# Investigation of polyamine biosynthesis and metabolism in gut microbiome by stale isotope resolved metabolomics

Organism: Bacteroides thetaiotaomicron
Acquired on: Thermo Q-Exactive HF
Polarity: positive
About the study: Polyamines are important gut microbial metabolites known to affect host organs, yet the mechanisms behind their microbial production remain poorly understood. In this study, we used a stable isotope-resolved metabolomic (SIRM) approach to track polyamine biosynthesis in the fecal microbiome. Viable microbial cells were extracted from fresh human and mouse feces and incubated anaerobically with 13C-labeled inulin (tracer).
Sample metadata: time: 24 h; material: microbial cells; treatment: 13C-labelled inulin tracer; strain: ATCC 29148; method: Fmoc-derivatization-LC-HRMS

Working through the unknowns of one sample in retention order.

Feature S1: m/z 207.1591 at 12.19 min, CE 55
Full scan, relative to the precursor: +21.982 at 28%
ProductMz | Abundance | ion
189.1641 | 11 | 
181.0649 | 12 | 
178.0782 | 19 | 
156.9907 | 13 | 
149.1327 | 48 | 
148.1203 | 8 | 
147.1171 | 32 | 
145.1018 | 12 | 
133.9750 | 29 | 
133.1014 | 44 | 
123.1173 | 9 | C9H15+ (loss of CH8O4)
121.1017 | 19 | C9H13+ (loss of CH10O4)
119.0861 | 53 | C9H11+ (loss of CH12O4)
116.9722 | 58 | 
115.9644 | 100 | 
109.1017 | 28 | C8H13+ (loss of C2H10O4)
107.0861 | 44 | C8H11+ (loss of C2H12O4)
105.0703 | 49 | C8H9+ (loss of C2H14O4)
98.9622 | 8 | 
95.0861 | 32 | C7H11+ (loss of C3H12O4)
93.0705 | 57 | C7H9+ (loss of C3H14O4)
91.0550 | 17 | C7H7+ (loss of C3H16O4)
89.0603 | 23 | C4H9O2+ (loss of C6H14O2)
81.0705 | 50 | C6H9+ (loss of C4H14O4)
79.0550 | 14 | C6H7+ (loss of C4H16O4)
78.9525 | 7 | 
71.0902 | 8 | 
71.0259 | 7 | 
69.0707 | 15 | C5H9+ (loss of C5H14O4)
67.0551 | 19 | C5H7+ (loss of C5H16O4)
57.0708 | 30 | C4H9+ (loss of C6H14O4)
55.0551 | 13 | C4H7+ (loss of C6H16O4)
50.9217 | 7 | 
Annotation: C10H23O4+; most likely C10H22O4 as [M+H]+. No structure assigned. This spectrum alone may not be enough to confirm it.
Possible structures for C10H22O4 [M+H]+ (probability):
- Triethylene glycol monobutyl ether, CCCCOCCOCCOCCO 0.38
- other 0.62

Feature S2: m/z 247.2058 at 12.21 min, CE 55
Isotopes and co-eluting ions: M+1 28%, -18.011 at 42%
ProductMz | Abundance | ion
229.1956 | 100 | C17H25+ (loss of H2O)
189.1644 | 17 | C14H21+ (loss of C3H6O)
187.1482 | 28 | C14H19+ (loss of C3H8O)
179.0861 | 12 | 
173.1329 | 50 | C13H17+ (loss of C4H10O)
159.1171 | 54 | C12H15+ (loss of C5H12O)
149.1328 | 15 | C11H17+ (loss of C6H10O)
147.1169 | 23 | C11H15+ (loss of C6H12O)
145.1015 | 40 | C11H13+ (loss of C6H14O)
135.1171 | 42 | C10H15+ (loss of C7H12O)
133.1013 | 58 | C10H13+ (loss of C7H14O)
131.0856 | 31 | C10H11+ (loss of C7H16O)
123.1171 | 18 | C9H15+ (loss of C8H12O)
121.1016 | 44 | C9H13+ (loss of C8H14O)
119.0860 | 32 | C9H11+ (loss of C8H16O)
109.1015 | 29 | C8H13+ (loss of C9H14O)
107.0860 | 63 | C8H11+ (loss of C9H16O)
105.0703 | 40 | C8H9+ (loss of C9H18O)
101.8786 | 12 | 
96.9005 | 12 | 
95.0861 | 71 | C7H11+ (loss of C10H16O)
93.0704 | 62 | C7H9+ (loss of C10H18O)
91.0549 | 30 | C7H7+ (loss of C10H20O)
89.9733 | 10 | 
81.0706 | 38 | C6H9+ (loss of C11H18O)
79.0549 | 25 | C6H7+ (loss of C11H20O)
69.0706 | 16 | C5H9+ (loss of C12H18O)
67.0550 | 24 | C5H7+ (loss of C12H20O)
55.0551 | 18 | C4H7+ (loss of C13H20O)
50.9527 | 12 | 
Annotation: Tentatively the lipid FA 17:3 (C17H28O2, [M+H-H2O]+).

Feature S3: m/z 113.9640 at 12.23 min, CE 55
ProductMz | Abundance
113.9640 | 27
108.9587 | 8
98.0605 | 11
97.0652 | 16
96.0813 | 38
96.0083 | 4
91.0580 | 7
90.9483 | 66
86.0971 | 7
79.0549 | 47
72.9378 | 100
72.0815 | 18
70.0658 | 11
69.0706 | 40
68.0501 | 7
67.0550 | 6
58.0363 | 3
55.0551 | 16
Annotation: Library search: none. Formula: undetermined. The spectrum may be mixed.

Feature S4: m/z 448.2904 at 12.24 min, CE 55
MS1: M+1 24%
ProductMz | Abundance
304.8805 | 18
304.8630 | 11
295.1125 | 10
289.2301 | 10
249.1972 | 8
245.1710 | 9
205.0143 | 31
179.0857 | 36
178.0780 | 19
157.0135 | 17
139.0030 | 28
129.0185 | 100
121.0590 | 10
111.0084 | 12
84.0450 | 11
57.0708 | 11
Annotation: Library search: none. Formula: undetermined. Small ions: 157.0135 C6H5O5+, 129.0185 C5H5O4+, 111.0084 C5H3O3+, 84.0450 C4H6NO+.

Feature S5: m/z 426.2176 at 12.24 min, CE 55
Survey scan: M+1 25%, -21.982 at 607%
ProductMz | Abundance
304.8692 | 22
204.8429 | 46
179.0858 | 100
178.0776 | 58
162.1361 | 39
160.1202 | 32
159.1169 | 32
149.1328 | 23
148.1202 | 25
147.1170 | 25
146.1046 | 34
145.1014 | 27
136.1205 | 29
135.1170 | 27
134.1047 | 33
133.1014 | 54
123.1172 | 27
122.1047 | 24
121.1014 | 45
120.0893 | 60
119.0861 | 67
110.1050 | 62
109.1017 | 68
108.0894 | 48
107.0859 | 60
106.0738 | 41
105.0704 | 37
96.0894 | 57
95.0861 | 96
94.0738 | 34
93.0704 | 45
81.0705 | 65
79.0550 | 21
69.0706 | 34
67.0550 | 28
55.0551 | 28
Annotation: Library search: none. Formula: undetermined. Small ions: 149.1328 C11H17+, 147.1170 C11H15+, 145.1014 C11H13+, 135.1170 C10H15+, 133.1014 C10H13+, 123.1172 C9H15+, 121.1014 C9H13+, 119.0861 C9H11+, 109.1017 C8H13+, 107.0859 C8H11+, 105.0704 C8H9+, 95.0861 C7H11+, 93.0704 C7H9+, 81.0705 C6H9+, 69.0706 C5H9+.

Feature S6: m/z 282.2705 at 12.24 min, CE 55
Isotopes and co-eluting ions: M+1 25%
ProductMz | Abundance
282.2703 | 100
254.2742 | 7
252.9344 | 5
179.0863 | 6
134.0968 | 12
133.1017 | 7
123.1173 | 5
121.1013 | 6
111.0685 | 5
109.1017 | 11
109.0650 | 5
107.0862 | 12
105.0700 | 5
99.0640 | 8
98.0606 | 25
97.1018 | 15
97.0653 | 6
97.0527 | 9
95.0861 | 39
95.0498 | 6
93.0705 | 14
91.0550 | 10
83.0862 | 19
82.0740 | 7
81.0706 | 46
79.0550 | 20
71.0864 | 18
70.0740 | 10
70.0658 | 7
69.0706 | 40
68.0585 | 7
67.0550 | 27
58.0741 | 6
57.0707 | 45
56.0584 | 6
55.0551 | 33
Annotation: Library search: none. Formula: undetermined. Small ions: 81.0706 C6H9+, 79.0550 C6H7+, 70.0658 C4H8N+.

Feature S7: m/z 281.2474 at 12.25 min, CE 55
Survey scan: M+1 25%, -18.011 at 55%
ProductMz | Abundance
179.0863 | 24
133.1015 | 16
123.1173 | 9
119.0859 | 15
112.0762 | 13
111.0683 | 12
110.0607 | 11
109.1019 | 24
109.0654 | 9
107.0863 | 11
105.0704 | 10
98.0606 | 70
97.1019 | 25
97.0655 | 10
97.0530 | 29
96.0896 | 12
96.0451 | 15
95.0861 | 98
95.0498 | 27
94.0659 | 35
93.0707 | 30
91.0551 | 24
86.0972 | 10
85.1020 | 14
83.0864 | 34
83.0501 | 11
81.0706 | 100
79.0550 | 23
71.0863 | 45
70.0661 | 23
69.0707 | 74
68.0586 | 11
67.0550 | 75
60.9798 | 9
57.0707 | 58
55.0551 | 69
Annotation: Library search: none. Formula: undetermined. Small ions: 123.1173 C9H15+, 109.1019 C8H13+, 109.0654 C7H9O+, 107.0863 C8H11+, 97.1019 C7H13+, 97.0655 C6H9O+, 95.0861 C7H11+, 95.0498 C6H7O+, 93.0707 C7H9+, 81.0706 C6H9+.

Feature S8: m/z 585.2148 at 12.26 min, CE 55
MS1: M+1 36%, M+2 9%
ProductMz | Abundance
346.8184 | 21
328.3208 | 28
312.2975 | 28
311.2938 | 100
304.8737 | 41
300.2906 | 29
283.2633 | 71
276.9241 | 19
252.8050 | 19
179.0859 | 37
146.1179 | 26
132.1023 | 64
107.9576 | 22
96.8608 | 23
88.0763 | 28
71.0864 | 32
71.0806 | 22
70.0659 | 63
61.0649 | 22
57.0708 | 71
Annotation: Best ion formula, uncertain: C35H34KN2O4+. Another ion of the same compound would help confirm this. Some main peaks are unassigned, so the spectrum may be mixed.

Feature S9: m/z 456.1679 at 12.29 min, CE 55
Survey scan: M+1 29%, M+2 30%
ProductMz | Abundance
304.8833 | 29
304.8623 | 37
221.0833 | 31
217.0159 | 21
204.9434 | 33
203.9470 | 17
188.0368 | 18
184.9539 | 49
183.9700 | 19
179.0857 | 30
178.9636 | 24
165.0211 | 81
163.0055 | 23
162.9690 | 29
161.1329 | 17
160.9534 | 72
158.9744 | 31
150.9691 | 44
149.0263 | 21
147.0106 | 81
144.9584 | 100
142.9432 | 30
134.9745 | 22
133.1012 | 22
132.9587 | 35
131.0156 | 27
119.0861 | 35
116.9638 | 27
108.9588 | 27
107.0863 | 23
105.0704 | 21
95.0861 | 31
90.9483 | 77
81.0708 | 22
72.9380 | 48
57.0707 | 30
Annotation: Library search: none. Formula: undetermined. Small ions: 161.1329 C12H17+, 133.1012 C10H13+, 119.0861 C9H11+, 107.0863 C8H11+, 105.0704 C8H9+, 95.0861 C7H11+.

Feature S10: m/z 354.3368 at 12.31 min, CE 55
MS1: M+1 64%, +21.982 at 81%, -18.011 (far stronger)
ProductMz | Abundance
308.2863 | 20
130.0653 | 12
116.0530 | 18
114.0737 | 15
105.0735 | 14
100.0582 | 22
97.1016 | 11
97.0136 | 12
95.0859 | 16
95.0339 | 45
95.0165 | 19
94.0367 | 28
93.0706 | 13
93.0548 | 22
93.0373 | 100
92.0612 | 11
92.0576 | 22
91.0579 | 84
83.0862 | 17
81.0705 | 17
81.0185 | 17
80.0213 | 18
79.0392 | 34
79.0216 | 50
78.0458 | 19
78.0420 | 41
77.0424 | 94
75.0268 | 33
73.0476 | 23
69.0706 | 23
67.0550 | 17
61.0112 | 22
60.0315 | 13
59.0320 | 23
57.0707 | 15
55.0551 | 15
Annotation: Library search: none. Formula: undetermined. Small ions: 130.0653 C9H8N+, 97.1016 C7H13+, 95.0859 C7H11+, 93.0706 C7H9+, 93.0548 C3H9O3+, 83.0862 C6H11+, 81.0705 C6H9+, 79.0392 C2H7O3+.

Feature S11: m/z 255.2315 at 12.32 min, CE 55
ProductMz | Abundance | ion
214.0404 | 10 | 
213.0372 | 100 | 
193.0668 | 8 | 
184.0354 | 7 | 
183.0806 | 11 | 
165.0704 | 11 | 
162.1967 | 7 | 
149.0601 | 41 | 
133.0653 | 7 | 
124.0973 | 8 | 
109.1017 | 9 | C8H13+ (loss of C8H18O2)
107.0860 | 9 | C8H11+ (loss of C8H20O2)
105.0705 | 10 | C8H9+ (loss of C8H22O2)
103.0247 | 7 | 
97.1017 | 9 | C7H13+ (loss of C9H18O2)
93.0705 | 14 | C7H9+ (loss of C9H22O2)
92.9033 | 7 | 
83.0863 | 17 | C6H11+ (loss of C10H20O2)
81.0706 | 28 | C6H9+ (loss of C10H22O2)
79.0549 | 13 | C6H7+ (loss of C10H24O2)
69.0707 | 28 | C5H9+ (loss of C11H22O2)
67.0551 | 25 | C5H7+ (loss of C11H24O2)
57.0708 | 23 | C4H9+ (loss of C12H22O2)
55.0552 | 27 | C4H7+
Annotation: The ion is C16H31O2+. A better scan would help confirm this.

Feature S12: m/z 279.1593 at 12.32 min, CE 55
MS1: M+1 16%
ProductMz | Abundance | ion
221.9541 | 3 | 
214.1138 | 3 | 
150.0270 | 5 | 
149.0236 | 100 | C8H5O3+ (loss of C8H18O)
145.1018 | 3 | 
135.1173 | 5 | C10H15+ (loss of C6H8O4)
131.0858 | 5 | C10H11+ (loss of C6H12O4)
121.1016 | 7 | C9H13+ (loss of C7H10O4)
121.0289 | 7 | C7H5O2+ (loss of C9H18O2)
119.0856 | 5 | C9H11+ (loss of C7H12O4)
117.0705 | 3 | 
111.0807 | 3 | 
109.1017 | 11 | C8H13+ (loss of C8H10O4)
109.0654 | 3 | 
107.0861 | 9 | C8H11+ (loss of C8H12O4)
105.0705 | 7 | C8H9+ (loss of C8H14O4)
98.0606 | 17 | 
97.1017 | 3 | 
97.0526 | 3 | 
96.0896 | 4 | 
95.0862 | 33 | C7H11+ (loss of C9H12O4)
95.0497 | 6 | C6H7O+ (loss of C10H16O3)
94.0658 | 4 | 
93.0705 | 17 | C7H9+ (loss of C9H14O4)
91.0550 | 5 | C7H7+ (loss of C9H16O4)
83.0863 | 4 | 
83.0500 | 4 | C5H7O+ (loss of C11H16O3)
81.0706 | 39 | C6H9+ (loss of C10H14O4)
79.0550 | 12 | C6H7+
71.0864 | 3 | 
70.0659 | 3 | 
69.0707 | 9 | C5H9+
67.0550 | 43 | C5H7+
65.0394 | 4 | C5H5+
57.0708 | 11 | C4H9+
55.0552 | 10 | C4H7+
Annotation: The ion is C16H23O4+. A better scan would help confirm this.

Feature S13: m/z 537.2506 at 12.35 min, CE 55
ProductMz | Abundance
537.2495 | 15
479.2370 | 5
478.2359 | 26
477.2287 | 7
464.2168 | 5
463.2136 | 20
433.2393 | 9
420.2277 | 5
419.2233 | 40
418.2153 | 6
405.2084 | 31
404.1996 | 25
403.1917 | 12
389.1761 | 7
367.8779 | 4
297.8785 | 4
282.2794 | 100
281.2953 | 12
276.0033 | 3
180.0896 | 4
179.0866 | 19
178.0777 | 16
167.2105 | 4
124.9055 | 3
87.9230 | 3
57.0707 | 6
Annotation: Best ion formula, uncertain: C32H33N4O4+.

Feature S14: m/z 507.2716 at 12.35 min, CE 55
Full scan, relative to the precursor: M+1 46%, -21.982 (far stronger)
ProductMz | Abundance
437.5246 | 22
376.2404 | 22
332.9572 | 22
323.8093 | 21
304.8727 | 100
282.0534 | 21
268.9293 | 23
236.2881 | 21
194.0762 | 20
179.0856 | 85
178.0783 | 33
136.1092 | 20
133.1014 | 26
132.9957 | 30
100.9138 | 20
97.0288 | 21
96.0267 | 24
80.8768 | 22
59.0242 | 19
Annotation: Best ion formula, uncertain: C29H40NaO6+. Another ion of the same compound would help confirm this. Some main peaks are unassigned, so the spectrum may be mixed.

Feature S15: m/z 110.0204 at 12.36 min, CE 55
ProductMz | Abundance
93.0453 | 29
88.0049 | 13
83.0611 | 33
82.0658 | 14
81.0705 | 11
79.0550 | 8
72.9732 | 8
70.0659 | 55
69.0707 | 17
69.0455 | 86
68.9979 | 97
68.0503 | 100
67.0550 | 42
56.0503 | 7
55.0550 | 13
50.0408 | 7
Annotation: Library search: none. Formula: undetermined.

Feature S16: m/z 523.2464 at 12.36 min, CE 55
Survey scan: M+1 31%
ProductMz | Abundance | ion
455.4674 | 13 | 
304.8763 | 18 | 
298.1508 | 14 | 
296.1962 | 15 | 
294.8613 | 12 | 
208.2372 | 26 | 
208.1560 | 16 | 
203.0704 | 28 | C12H11O3+
179.0864 | 100 | C14H11+
178.0781 | 84 | C14H10+•
177.9620 | 13 | 
159.0659 | 15 | C7H11O4+
155.9121 | 15 | 
128.0918 | 13 | 
109.1016 | 15 | C8H13+
95.0862 | 47 | C7H11+
81.0706 | 61 | C6H9+
71.0863 | 16 | C5H11+
71.0584 | 12 | 
71.0490 | 16 | C4H7O+
69.0707 | 31 | C5H9+
67.0551 | 28 | C5H7+
63.0953 | 13 | 
63.0936 | 16 | 
60.9226 | 12 | 
60.0706 | 12 | 
57.0708 | 76 | C4H9+
55.0551 | 17 | C4H7+
Annotation: [M+K]+ of C29H40O6; best candidate, uncertain: CCCc1ccc(C2OC(C(O)CO)C3OC(c4ccc(CCC)cc4)OC(CCC)C3O2)cc1. Another ion of the same compound would help confirm this.
